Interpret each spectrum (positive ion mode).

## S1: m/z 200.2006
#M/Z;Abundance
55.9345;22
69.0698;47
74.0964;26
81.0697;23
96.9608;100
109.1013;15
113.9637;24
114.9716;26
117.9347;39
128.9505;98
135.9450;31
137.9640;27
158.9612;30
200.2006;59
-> Best ion formula, uncertain: C12H26NO+. A better scan would help confirm this. Some main peaks are unassigned, so the spectrum may be mixed. Retention 557 s.

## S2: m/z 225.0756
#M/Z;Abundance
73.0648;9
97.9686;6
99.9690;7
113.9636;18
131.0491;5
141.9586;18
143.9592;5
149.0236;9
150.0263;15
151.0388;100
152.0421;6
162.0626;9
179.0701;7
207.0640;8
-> Likely formula C11H12O5 ([M+H]+, ion C11H13O5+). Retention 550 s.
Chance of each structure for C11H12O5 [M+H]+: methyl 3-(2-hydroxy-5-methoxyphenyl)-3-oxopropanoate, COC(=O)CC(=O)c1cc(OC)ccc1O 0.07; methyl 3-(2-hydroxy-4-methoxyphenyl)-3-oxopropanoate, COC(=O)CC(=O)c1ccc(OC)cc1O 0.05; none of these 0.88

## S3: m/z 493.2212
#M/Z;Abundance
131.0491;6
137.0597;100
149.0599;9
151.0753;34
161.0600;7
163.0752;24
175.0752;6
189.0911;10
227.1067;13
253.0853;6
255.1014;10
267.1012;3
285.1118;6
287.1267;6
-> Best ion formula, uncertain: C29H33O7+. Retention 562 s.

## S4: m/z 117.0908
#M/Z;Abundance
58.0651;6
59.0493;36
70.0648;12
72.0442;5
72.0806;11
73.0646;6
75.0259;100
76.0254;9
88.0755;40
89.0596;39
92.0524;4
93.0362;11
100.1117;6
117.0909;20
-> Precursor loses C2H4 to 89.0596. By mass alone: 89.0596 C4H9O2+, 88.0755 C4H10NO+, 73.0646 C4H9O+, 72.0806 C4H10N+, 70.0648 C4H8N+, 59.0493 C3H7O+, 58.0651 C3H8N+. Often a marker: 89.0596 (polyethylene glycol unit); isomers are possible. Retention 551 s.

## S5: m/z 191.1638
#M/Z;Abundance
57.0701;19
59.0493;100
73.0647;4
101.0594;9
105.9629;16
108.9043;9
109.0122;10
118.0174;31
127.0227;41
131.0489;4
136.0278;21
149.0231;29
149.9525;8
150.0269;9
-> Likely formula C10H22O3 ([M+H]+, ion C10H23O3+). Some main peaks are unassigned, so the spectrum may be mixed. Retention 565 s.

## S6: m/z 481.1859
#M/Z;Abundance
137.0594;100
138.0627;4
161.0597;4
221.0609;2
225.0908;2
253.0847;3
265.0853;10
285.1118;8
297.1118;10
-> Best ion formula, uncertain: C27H29O8+. Retention 552 s.

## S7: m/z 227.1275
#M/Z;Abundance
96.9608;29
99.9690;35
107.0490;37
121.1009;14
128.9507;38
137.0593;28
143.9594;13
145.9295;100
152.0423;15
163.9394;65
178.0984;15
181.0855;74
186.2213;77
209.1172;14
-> Reads as inorganic or metal-containing ion. Retention 555 s.

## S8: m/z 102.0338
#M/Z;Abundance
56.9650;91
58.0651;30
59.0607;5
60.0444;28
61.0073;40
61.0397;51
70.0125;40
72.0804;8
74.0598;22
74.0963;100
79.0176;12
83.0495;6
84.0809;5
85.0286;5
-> Not annotated. Retention 560 s.

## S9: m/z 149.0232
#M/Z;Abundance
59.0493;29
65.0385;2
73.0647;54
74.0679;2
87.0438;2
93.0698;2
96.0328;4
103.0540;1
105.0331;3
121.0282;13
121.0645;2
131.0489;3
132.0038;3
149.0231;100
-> Precursor loses CO to 121.0282. Composition C8H5O3+; not identified further. May be an in-source fragment. Retention 549 s.

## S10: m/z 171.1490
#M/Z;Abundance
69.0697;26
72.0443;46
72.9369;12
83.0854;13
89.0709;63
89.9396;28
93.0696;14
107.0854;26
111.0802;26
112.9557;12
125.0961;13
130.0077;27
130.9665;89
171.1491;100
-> Composition C9H19N2O+; not identified further. Retention 551 s.

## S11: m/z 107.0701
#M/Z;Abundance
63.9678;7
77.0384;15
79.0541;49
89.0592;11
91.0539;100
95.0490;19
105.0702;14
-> Precursor loses H2O to 89.0592. Composition C4H11O3+; not identified further. Retention 552 s.

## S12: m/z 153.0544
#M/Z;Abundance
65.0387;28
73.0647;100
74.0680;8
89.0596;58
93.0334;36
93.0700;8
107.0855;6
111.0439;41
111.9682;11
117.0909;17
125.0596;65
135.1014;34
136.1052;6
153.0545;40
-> Precursor loses CO to 125.0596, C2H2O to 111.0439, C2H4O2 to 93.0334. Composition C8H9O3+; not identified further. May be an in-source fragment. Retention 550 s.

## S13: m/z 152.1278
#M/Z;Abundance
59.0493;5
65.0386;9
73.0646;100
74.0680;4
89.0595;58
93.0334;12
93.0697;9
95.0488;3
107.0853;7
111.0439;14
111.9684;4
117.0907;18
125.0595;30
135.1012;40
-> Precursor loses NH3 to 135.1012, H2O + NH3 to 117.0907. [M+NH4]+ of C6H14O3; best candidate, uncertain: 2-(2-Ethoxyethoxy)ethanol, CCOCCOCCO. Likely class: Organooxygen compounds. Retention 563 s.
Chance of each structure for C6H14O3 [M+NH4]+: 2-(2-Ethoxyethoxy)ethanol, CCOCCOCCO 0.54; none of these 0.46

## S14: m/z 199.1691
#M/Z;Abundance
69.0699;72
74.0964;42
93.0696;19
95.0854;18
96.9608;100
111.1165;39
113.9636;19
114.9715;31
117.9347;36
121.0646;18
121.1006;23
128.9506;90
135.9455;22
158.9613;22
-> Likely formula C12H22O2 ([M+H]+, ion C12H23O2+). Some main peaks are unassigned, so the spectrum may be mixed. Retention 547 s.

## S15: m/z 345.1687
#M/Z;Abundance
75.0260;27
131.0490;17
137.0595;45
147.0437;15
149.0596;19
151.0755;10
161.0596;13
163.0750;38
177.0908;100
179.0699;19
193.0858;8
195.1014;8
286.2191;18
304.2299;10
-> Likely formula C20H24O5 ([M+H]+, ion C20H25O5+). Retention 557 s.

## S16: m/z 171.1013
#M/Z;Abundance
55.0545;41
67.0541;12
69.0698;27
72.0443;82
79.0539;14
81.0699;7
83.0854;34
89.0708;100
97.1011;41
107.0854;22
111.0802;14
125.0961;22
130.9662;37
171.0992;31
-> Precursor loses CH2O2 to 125.0961, C2H4O2 to 111.0802, CH2O2 + H2O to 107.0854, C2H2O3 to 97.1011. Composition C9H15O3+; not identified further. Retention 561 s.

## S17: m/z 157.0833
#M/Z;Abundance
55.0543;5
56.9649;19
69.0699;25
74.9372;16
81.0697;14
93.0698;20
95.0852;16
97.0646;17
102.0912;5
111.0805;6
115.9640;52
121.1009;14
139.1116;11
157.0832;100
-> Composition C6H14NaO3+; not identified further. This ion alone may not settle the call. Retention 553 s.

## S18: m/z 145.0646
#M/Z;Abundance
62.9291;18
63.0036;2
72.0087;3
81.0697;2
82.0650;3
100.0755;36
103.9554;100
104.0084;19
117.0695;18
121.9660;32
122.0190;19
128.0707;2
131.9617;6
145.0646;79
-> Precursor loses CO to 117.0695. Best ion formula, uncertain: C10H9O+. The call may need more than this one scan. Some main peaks are unassigned, so the spectrum may be mixed. Retention 554 s.

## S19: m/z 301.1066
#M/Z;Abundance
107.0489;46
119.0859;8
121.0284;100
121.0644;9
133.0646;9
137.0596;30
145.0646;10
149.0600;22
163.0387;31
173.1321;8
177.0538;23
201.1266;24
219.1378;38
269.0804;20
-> Precursor loses CH4O to 269.0804. Likely formula C17H16O5 ([M+H]+, ion C17H17O5+). Retention 550 s.
Chance of each structure for C17H16O5 [M+H]+: 8-Hydroxy-3,9-dimethoxypterocarpan, COc1ccc2c(c1)OCC1c3cc(O)c(OC)cc3OC21 0.20; Sophoracarpan A, COc1ccc2c(c1)OC1c3ccc(O)cc3OC(OC)C21 0.03; none of these 0.77

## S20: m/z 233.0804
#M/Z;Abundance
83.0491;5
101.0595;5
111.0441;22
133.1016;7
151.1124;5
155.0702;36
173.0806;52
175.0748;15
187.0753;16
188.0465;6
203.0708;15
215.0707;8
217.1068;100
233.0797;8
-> Precursor loses CH2O to 203.0708, CH2O2 to 187.0753. Best ion formula, uncertain: C13H13O4+. Retention 548 s.

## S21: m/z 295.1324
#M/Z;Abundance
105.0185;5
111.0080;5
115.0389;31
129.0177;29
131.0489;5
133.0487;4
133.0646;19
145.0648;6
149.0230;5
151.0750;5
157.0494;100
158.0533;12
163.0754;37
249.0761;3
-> Composition C19H19O3+; not identified further. A better scan would help confirm this. Some main peaks are unassigned, so the spectrum may be mixed. Retention 562 s.

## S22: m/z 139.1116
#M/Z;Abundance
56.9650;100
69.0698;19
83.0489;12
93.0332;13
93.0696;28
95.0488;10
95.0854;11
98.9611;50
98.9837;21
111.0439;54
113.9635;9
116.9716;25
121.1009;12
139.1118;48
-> Precursor loses H2O to 121.1009, C2H6O to 93.0696, C4H8 to 83.0489. Composition C9H15O+; not identified further. Some main peaks are unassigned, so the spectrum may be mixed. Retention 559 s.

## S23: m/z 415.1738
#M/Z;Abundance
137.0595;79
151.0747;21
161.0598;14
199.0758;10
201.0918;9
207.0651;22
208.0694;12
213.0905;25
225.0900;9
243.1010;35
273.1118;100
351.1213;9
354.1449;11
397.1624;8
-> Likely formula C23H26O7 ([M+H]+, ion C23H27O7+). Retention 566 s.

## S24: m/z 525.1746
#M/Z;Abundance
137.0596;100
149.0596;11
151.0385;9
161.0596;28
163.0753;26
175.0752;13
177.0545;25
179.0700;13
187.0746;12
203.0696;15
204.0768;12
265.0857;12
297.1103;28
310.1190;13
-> Best ion formula, uncertain: C28H29O10+. This ion alone may not settle the call. Retention 559 s.

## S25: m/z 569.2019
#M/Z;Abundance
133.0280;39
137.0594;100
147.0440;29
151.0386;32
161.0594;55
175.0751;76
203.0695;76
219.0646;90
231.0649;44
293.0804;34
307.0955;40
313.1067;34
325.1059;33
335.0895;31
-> Candidate ion formulas, none certain: C30H33O11+ 0.54. If right, neutral C30H32O11, [M+H]+. Retention 545 s.

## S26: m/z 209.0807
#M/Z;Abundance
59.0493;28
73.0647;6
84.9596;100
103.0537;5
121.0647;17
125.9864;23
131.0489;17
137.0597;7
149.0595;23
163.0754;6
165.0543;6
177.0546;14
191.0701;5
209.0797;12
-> Precursor loses CH4O to 177.0546, C2H4O2 to 149.0595. Composition C11H13O4+; not identified further. Retention 552 s.

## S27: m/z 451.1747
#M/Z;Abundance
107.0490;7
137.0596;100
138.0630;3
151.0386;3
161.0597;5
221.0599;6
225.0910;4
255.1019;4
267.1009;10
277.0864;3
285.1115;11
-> Likely formula C26H26O7 ([M+H]+, ion C26H27O7+). Retention 547 s.
Chance of each structure for C26H26O7 [M+H]+: COc1cc(C2Oc3cc(OCCO)c4c(c3CC2O)CCc2cc(O)ccc2-4)ccc1O 0.31; none of these 0.69

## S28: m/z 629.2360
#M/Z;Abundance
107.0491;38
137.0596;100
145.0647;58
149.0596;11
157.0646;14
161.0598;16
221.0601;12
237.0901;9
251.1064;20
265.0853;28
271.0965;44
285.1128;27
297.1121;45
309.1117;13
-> Best ion formula, uncertain: C36H37O10+. Retention 545 s.

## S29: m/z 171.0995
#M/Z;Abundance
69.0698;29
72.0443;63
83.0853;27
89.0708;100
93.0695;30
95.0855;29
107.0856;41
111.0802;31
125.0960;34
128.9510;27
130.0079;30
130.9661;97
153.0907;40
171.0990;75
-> By mass alone: 125.0960 C8H13O+, 111.0802 C7H11O+, 93.0695 C7H9+, 83.0853 C6H11+, 69.0698 C5H9+. Retention 550 s.

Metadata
Organisms in the study include: Aspergillaceae sp., Meruliaceae sp.
Acquired on: Q Exactive Plus
Sample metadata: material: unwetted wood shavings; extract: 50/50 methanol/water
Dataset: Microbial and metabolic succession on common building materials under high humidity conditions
Tags: metabolomics, built environment, wood
MassIVE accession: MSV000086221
